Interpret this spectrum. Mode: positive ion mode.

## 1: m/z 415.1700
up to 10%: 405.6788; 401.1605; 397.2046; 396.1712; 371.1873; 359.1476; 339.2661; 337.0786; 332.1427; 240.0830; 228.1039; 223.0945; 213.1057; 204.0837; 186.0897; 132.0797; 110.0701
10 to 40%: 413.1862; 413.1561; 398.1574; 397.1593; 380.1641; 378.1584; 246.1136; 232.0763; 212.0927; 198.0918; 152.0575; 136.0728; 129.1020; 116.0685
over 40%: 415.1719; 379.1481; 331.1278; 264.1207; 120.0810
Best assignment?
Tentative composition C18H27N2O9+. Confidence 0.61. Retention 95 s.
Assigned peaks: 415.1719: C18H27N2O9+ precursor; 397.1593: C18H25N2O8+ (loss of H2O); 379.1481: C18H23N2O7+ (loss of 2 H2O); 331.1278: C17H19N2O5+ (loss of CH8O4); 264.1207: C14H18NO4+; 246.1136: C17H14N2+•; 223.0945: C12H15O4+; 212.0927: C10H14NO4+; 198.0918: C13H12NO+; 186.0897: C12H12NO+; 152.0575: C7H8N2O2+•; 132.0797: C9H10N+; 129.1020: C6H13N2O+; 120.0810: C8H10N+

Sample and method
Source: Mus musculus
MS platform: maXis
Preparation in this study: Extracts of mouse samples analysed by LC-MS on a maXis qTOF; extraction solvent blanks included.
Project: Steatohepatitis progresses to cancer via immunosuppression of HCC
Tags: HCC, NAFLD, NASH
Accession: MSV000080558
